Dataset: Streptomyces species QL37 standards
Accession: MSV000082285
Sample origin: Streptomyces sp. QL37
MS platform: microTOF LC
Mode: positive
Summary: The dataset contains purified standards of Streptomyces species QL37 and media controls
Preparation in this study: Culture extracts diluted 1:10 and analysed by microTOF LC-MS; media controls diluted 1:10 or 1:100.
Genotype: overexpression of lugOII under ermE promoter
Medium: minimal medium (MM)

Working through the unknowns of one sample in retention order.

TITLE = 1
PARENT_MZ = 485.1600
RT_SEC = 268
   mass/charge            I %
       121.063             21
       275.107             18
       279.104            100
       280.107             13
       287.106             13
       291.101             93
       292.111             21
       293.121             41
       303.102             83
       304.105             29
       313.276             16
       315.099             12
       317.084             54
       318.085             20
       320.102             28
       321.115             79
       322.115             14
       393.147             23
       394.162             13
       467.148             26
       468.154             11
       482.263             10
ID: Precursor loses H2O to 467.148. Formula candidates: C24H25N2O9+, score 0.10.

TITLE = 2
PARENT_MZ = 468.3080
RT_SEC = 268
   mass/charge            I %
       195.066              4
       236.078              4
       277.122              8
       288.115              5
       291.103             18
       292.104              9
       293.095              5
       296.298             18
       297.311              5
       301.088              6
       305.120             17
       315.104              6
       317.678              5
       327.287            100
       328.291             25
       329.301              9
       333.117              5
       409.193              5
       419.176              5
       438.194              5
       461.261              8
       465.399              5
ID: Precursor loses C2H8NO4P to 327.287. Tentative composition C22H47NO7P+. Class: Glycerophospholipids. Estimated probability 0.58.

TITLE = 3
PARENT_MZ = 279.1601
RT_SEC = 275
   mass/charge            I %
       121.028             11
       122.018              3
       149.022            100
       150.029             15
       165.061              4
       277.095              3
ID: [M+H]+ of C16H22O4; a weak lead is Dibutyl phthalate, CCCCOC(=O)c1ccccc1C(=O)OCCCC or something close to it. Class: Benzene and substituted derivatives. Estimated probability 0.52.
Possible structures for C16H22O4 [M+H]+ (probability): 0.52 Dibutyl phthalate, CCCCOC(=O)c1ccccc1C(=O)OCCCC; 0.15 Diisobutyl phthalate, CC(C)COC(=O)c1ccccc1C(=O)OCC(C)C; 0.03 MEHP, CCCCC(CC)COC(=O)c1ccccc1C(=O)O; 0.30 none of these

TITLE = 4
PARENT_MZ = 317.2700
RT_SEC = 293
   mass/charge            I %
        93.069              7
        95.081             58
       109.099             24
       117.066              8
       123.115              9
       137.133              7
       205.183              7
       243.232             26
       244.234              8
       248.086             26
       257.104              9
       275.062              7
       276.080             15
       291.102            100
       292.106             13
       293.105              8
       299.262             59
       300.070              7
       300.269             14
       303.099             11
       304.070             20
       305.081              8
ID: Tentative composition C18H37O4+. Much of the strong signal is not assigned to this ion.

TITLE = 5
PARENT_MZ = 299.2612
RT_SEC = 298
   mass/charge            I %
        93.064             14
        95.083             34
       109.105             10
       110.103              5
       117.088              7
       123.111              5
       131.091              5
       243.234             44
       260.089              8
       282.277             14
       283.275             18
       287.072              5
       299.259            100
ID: Ion formula C18H35O3+; adduct and structure open. A better scan would help confirm this.

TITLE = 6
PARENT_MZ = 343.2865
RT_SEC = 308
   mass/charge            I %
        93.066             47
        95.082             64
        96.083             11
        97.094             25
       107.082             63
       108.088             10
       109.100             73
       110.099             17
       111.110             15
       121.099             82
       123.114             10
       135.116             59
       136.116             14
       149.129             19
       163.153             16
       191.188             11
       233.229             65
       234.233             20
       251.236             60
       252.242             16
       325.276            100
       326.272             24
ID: Precursor loses H2O to 325.276. Likely formula C20H38O4 ([M+H]+, ion C20H39O4+).

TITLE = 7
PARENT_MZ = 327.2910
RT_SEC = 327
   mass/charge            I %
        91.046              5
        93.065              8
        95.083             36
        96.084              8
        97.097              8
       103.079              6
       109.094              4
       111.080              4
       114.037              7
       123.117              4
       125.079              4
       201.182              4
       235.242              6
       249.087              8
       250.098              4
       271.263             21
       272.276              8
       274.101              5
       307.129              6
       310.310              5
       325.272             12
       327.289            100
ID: Tentative composition C20H39O3+. This ion alone may not settle the call.

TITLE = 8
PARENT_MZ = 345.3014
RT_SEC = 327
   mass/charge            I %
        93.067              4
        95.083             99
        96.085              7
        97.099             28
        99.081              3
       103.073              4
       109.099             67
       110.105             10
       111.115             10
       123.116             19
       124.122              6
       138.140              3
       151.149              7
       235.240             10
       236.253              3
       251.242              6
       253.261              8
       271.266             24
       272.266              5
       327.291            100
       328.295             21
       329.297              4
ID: Precursor loses H2O to 327.291. Probably MG 17:0, C20H40O4, as [M+H]+.

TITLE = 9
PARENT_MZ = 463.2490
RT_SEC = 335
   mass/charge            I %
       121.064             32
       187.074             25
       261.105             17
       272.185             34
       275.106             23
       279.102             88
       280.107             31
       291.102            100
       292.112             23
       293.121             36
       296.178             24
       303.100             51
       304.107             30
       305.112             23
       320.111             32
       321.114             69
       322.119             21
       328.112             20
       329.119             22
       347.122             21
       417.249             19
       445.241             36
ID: Tentative composition C29H35O5+. Estimated probability 0.65.

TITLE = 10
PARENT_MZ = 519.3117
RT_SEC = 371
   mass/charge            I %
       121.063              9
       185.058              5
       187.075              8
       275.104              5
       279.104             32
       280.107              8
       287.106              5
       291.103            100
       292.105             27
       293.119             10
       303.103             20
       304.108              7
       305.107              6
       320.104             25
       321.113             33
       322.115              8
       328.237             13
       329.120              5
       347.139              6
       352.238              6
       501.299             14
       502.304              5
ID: Precursor loses H2O to 501.299.

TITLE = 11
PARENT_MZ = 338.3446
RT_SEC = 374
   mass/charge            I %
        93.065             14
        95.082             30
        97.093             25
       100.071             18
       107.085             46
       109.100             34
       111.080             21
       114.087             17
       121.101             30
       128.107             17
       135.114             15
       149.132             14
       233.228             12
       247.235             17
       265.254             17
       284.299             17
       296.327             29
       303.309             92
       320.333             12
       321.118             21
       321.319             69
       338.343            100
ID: Precursor loses H2O to 320.333. Tentative composition C22H44NO+.

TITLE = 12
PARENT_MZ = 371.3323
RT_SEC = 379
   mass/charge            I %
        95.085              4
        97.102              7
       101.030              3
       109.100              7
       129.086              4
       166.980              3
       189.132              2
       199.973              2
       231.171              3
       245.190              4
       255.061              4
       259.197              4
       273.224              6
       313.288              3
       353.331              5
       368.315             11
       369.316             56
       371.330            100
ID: By mass alone: 97.102 C7H13+. Formula candidates: C26H43O+, score 0.77.

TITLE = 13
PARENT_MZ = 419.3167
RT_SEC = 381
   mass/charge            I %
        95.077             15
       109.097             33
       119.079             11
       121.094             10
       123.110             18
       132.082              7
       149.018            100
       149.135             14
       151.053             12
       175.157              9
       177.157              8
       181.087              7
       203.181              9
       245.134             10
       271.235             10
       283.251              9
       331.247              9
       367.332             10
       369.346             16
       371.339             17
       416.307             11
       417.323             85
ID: Tentative composition C26H43O4+. Much of the strong signal is not assigned to this ion.

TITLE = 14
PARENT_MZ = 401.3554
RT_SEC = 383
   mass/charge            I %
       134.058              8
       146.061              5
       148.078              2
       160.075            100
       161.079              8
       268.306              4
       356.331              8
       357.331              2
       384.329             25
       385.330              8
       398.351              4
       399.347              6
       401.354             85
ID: Precursor loses NH3 to 384.329. [M+H]+ of C26H44N2O; a weak lead is 3-[2-(hexadecylamino)ethyl]-1H-indol-5-ol, CCCCCCCCCCCCCCCCNCCc1c[nH]c2ccc(O)cc12 or something close to it. Class: Indoles and derivatives. Estimated probability 0.54.
Possible structures for C26H44N2O [M+H]+ (probability): 0.54 3-[2-(hexadecylamino)ethyl]-1H-indol-5-ol, CCCCCCCCCCCCCCCCNCCc1c[nH]c2ccc(O)cc12; 0.16 2-(5-hexadecoxy-1H-indol-3-yl)ethanamine, CCCCCCCCCCCCCCCCOc1ccc2[nH]cc(CCN)c2c1; 0.30 none of these

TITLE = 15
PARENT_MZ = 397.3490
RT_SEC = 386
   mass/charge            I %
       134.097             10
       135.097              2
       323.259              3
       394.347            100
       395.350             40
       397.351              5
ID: Tentative composition C28H45O+. A better scan would help confirm this. Much of the strong signal is not assigned to this ion.

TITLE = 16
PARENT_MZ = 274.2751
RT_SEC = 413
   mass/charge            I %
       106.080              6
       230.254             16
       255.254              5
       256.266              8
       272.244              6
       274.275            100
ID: Tentative composition C16H36NO2+.

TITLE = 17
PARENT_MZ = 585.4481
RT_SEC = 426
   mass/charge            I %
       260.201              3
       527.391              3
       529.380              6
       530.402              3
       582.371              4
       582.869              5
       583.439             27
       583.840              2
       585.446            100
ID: Precursor loses C4H8 to 529.380. Tentative composition C35H62NaO5+. This ion alone may not settle the call.

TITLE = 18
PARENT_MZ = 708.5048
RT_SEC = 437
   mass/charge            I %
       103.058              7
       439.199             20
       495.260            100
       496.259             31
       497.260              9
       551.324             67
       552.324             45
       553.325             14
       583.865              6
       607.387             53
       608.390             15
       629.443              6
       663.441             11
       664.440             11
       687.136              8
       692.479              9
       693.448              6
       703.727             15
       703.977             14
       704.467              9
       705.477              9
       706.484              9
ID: Precursor loses C2H7N to 663.441. Formula candidates: C40H70NO9+, score 0.13.

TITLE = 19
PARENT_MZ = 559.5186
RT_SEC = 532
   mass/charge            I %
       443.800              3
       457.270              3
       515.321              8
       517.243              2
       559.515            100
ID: Ion formula C34H68N2NaO2+; adduct and structure open. This ion alone may not settle the call.

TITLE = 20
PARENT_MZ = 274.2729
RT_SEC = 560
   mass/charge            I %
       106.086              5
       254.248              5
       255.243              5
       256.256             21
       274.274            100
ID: Ion formula C16H36NO2+; adduct and structure open.
